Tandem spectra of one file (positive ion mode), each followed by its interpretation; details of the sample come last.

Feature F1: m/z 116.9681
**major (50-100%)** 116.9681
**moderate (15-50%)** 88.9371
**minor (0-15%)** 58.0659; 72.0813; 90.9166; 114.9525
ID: Reads as inorganic or metal-containing ion. Estimated probability 0.80. It comes off at 1015 s.

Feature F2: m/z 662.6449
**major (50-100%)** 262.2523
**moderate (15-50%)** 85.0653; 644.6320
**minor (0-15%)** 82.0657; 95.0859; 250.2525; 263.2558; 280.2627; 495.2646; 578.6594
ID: The ion is C43H84NO3+. It comes off at 1016 s.

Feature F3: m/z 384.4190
**major (50-100%)** 58.0659 [C3H8N+]; 384.4188 [C25H54NO+ (precursor)]
**moderate (15-50%)** 59.0499 [C3H7O+]; 71.0861 [C5H11+]; 81.0703 [C6H9+]; 256.2994; 272.2936; 296.3305
**minor (0-15%)** 57.0706 [C4H9+]; 95.0857 [C7H11+]
ID: The ion is C25H54NO+. A better scan would help confirm this. Estimated probability 0.94. It comes off at 1017 s.

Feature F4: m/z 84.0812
**major (50-100%)** 55.0550 [C4H7+]
**moderate (15-50%)** 53.0029; 84.0813 [C5H10N+ (precursor)]
**minor (0-15%)** 56.0582; 75.9343
ID: Best ion formula, uncertain: C5H10N+. Estimated probability 0.85. It comes off at 1020 s.

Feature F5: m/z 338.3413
**major (50-100%)** 69.0705 [C5H9+]; 338.3409 [C22H44NO+ (precursor)]
**moderate (15-50%)** 57.0707 [C4H9+]; 67.0549 [C5H7+]; 71.0863 [C5H11+]; 81.0704 [C6H9+]; 83.0861 [C6H11+]; 95.0859 [C7H11+]; 97.1015 [C7H13+]; 321.3152 [C22H41O+]
ID: Tentatively the lipid FA 22:1 amide (C22H43NO, [M+H]+). Estimated probability 0.58. It comes off at 1021 s.

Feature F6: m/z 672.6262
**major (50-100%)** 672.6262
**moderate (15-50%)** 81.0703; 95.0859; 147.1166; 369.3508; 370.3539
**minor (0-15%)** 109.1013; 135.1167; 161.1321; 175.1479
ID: Small ions: 135.1167 C10H15+, 109.1013 C8H13+, 95.0859 C7H11+, 81.0703 C6H9+. It comes off at 1022 s.

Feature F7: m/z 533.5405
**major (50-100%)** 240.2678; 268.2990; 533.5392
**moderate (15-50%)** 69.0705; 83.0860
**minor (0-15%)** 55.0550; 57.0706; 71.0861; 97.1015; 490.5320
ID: Best ion formula, uncertain: C35H69N2O+. It comes off at 1023 s.

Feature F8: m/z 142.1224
**major (50-100%)** 58.0659 [C3H8N+]; 84.0813 [C5H10N+]; 142.1225 [C8H16NO+ (precursor)]
**minor (0-15%)** 60.0451 [C2H6NO+]; 71.0608; 72.0449 [C3H6NO+]; 82.0654; 83.0495 [C5H7O+]; 83.0859 [C6H11+]; 99.0807
ID: C8H16NO+; most likely C8H15NO as [M+H]+. No structure assigned. Estimated probability 0.72. It comes off at 1024 s.

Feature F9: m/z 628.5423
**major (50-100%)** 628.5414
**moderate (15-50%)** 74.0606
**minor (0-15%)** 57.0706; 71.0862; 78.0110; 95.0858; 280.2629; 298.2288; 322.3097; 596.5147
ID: Small ions: 95.0858 C7H11+, 74.0606 C3H8NO+, 71.0862 C5H11+. It comes off at 1025 s.

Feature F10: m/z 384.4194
**major (50-100%)** 58.0659 [C3H8N+]; 328.3566; 384.4189 [C25H54NO+ (precursor)]
**moderate (15-50%)** 282.3150; 300.3259 [C19H42NO+]
**minor (0-15%)** 57.0706 [C4H9+]; 71.0862 [C5H11+]; 81.0705 [C6H9+]; 103.0756; 272.2950 [C17H38NO+]
ID: The ion is C25H54NO+. Estimated probability 0.94. It comes off at 1026 s.

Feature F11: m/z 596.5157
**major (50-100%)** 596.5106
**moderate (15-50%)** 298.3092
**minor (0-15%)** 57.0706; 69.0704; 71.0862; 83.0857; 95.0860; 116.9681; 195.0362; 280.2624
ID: Small ions: 95.0860 C7H11+, 83.0857 C6H11+, 71.0862 C5H11+, 69.0704 C5H9+. It comes off at 1027 s.

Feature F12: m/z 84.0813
**major (50-100%)** 55.0551 [C4H7+]
**moderate (15-50%)** 53.0030; 84.0812 [C5H10N+ (precursor)]
**minor (0-15%)** 53.9024; 56.0581; 74.9597
ID: Best ion formula, uncertain: C5H10N+. Estimated probability 0.85. It comes off at 1029 s.

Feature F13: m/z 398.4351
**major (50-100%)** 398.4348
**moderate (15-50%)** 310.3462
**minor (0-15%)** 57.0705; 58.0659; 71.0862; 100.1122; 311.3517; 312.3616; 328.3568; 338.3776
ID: The ion is C26H56NO+. It comes off at 1031 s.

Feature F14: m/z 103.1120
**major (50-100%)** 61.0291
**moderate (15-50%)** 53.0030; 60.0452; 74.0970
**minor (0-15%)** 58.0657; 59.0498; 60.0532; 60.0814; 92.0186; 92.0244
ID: Small ions: 74.0970 C4H12N+, 60.0814 C3H10N+, 59.0498 C3H7O+, 58.0657 C3H8N+. It comes off at 1031 s.

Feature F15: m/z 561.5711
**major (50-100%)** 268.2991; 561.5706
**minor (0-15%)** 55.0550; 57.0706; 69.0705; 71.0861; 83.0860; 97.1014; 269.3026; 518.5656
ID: Best ion formula, uncertain: C37H73N2O+. It comes off at 1031 s.

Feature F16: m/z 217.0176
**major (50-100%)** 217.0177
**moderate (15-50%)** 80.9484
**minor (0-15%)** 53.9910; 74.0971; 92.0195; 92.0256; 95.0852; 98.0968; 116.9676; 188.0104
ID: Reads as inorganic or metal-containing ion. A better scan would help confirm this. Estimated probability 0.78. It comes off at 1032 s.

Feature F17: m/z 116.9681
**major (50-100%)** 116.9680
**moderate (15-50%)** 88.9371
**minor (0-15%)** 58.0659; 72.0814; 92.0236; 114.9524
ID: Reads as inorganic or metal-containing ion. Estimated probability 0.80. It comes off at 1034 s.

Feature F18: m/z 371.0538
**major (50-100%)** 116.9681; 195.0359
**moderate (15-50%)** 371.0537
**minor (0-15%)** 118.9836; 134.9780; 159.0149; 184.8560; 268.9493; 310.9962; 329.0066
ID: Reads as metal adduct ion. Estimated probability 0.78. It comes off at 1035 s.

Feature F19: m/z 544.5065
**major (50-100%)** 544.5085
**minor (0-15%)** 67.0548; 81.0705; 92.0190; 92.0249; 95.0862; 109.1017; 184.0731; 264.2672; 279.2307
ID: Small ions: 109.1017 C8H13+, 95.0862 C7H11+, 92.0249 C4H2N3+, 81.0705 C6H9+, 67.0548 C5H7+. It comes off at 1037 s.

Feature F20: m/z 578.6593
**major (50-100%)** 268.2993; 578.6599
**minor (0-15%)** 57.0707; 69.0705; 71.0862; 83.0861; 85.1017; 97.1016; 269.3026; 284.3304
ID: Best ion formula, uncertain: C40H84N+. It comes off at 1038 s.

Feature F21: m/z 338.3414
**major (50-100%)** 338.3409 [C22H44NO+ (precursor)]
**moderate (15-50%)** 69.0705 [C5H9+]; 71.0862 [C5H11+]; 81.0704 [C6H9+]; 83.0860 [C6H11+]; 95.0859 [C7H11+]; 97.1015 [C7H13+]; 321.3142
**minor (0-15%)** 57.0707 [C4H9+]; 109.1014 [C8H13+]
ID: Tentatively the lipid FA 22:1 amide (C22H43NO, [M+H]+). Estimated probability 0.58. It comes off at 1040 s.

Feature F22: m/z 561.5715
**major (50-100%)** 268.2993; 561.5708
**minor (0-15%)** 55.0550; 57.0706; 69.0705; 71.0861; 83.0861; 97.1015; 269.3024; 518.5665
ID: Best ion formula, uncertain: C37H73N2O+. It comes off at 1041 s.

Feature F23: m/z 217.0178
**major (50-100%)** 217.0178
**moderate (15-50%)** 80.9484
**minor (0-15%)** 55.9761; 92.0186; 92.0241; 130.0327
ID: Reads as inorganic or metal-containing ion. A better scan would help confirm this. Estimated probability 0.78. It comes off at 1041 s.

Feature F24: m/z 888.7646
**major (50-100%)** 67.0549 [C5H7+]; 81.0704 [C6H9+]; 95.0858 [C7H11+]; 109.1014 [C8H13+]; 575.5021; 615.4977
**moderate (15-50%)** 69.0705 [C5H9+]; 93.0703 [C7H9+]; 121.1012 [C9H13+]; 591.4979 [C37H67O5+]
ID: The ion is C55H102NO7+. Likely class: Glycerolipids. Estimated probability 0.92. It comes off at 1041 s.

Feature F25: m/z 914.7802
**major (50-100%)** 67.0549 [C5H7+]; 81.0704 [C6H9+]; 93.0703 [C7H9+]; 95.0859 [C7H11+]; 109.1014 [C8H13+]; 601.5156; 615.4969
**moderate (15-50%)** 69.0706 [C5H9+]; 83.0861 [C6H11+]; 617.5126
ID: Best ion formula, uncertain: C57H104NO7+. It comes off at 1042 s.

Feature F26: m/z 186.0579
**major (50-100%)** 186.0578 [C8H12NO2S+ (precursor)]
**moderate (15-50%)** 106.0654 [C7H8N+]
**minor (0-15%)** 84.9601; 88.0219 [C3H6NS+]; 92.0239; 93.0577 [C6H7N+•]; 126.0913 [C7H12NO+]; 127.0750; 130.1593; 168.0473 [C8H10NOS+]
ID: Best ion formula, uncertain: C8H12NO2S+. Estimated probability 0.62. It comes off at 1042 s.

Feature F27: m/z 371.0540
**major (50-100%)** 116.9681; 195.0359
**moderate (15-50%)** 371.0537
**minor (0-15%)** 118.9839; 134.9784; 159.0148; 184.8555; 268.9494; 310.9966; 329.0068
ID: Reads as metal adduct ion. Estimated probability 0.78. It comes off at 1044 s.

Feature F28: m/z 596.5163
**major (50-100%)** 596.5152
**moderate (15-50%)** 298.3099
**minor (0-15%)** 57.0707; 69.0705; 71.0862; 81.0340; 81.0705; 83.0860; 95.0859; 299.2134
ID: Small ions: 95.0859 C7H11+, 83.0860 C6H11+, 81.0705 C6H9+, 81.0340 C5H5O+, 71.0862 C5H11+, 69.0705 C5H9+. It comes off at 1045 s.

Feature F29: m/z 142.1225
**major (50-100%)** 58.0659 [C3H8N+]; 84.0813 [C5H10N+]; 142.1225 [C8H16NO+ (precursor)]
**minor (0-15%)** 57.0705 [C4H9+]; 60.0450 [C2H6NO+]; 71.0610; 72.0450 [C3H6NO+]; 83.0496 [C5H7O+]; 83.0861 [C6H11+]; 100.1125 [C6H14N+]
ID: C8H16NO+; most likely C8H15NO as [M+H]+. No structure assigned. Estimated probability 0.72. It comes off at 1046 s.

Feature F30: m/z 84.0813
**major (50-100%)** 55.0550 [C4H7+]
**moderate (15-50%)** 53.0029; 84.0811 [C5H10N+ (precursor)]
**minor (0-15%)** 56.0583; 67.9899; 75.0539; 76.0118; 82.0225
ID: Best ion formula, uncertain: C5H10N+. Estimated probability 0.85. It comes off at 1046 s.

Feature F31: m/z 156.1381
**major (50-100%)** 58.0659 [C3H8N+]; 156.1380 [C9H18NO+ (precursor)]
**moderate (15-50%)** 98.0969 [C6H12N+]
**minor (0-15%)** 70.0656 [C4H8N+]; 74.0606 [C3H8NO+]; 92.0238; 96.0812 [C6H10N+]; 97.0761; 114.9525; 128.9677
ID: [M+H]+ of C9H17NO; best candidate, uncertain: Triacetonamine, CC1(C)CC(=O)CC(C)(C)N1. Estimated probability 0.65. It comes off at 1046 s.
Possible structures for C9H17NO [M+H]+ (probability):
0.65 Triacetonamine, CC1(C)CC(=O)CC(C)(C)N1
0.35 not listed

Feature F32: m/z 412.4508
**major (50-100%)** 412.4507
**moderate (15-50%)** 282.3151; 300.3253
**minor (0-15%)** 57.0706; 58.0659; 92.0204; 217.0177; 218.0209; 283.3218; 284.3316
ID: C27H58NO+; most likely C27H58NO as [M]+. No structure assigned. It comes off at 1047 s.

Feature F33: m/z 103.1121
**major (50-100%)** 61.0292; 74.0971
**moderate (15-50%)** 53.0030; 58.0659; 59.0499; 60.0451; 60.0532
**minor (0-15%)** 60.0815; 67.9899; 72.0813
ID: Small ions: 74.0971 C4H12N+, 72.0813 C4H10N+. It comes off at 1049 s.

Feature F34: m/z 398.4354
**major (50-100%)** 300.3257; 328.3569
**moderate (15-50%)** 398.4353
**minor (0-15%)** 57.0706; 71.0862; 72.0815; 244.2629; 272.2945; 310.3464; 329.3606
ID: C26H56NO+; most likely C26H55NO as [M+H]+. No structure assigned. It comes off at 1049 s.

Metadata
Sample origin: Homo sapiens
Acquired on: Q-Exactive MS
Study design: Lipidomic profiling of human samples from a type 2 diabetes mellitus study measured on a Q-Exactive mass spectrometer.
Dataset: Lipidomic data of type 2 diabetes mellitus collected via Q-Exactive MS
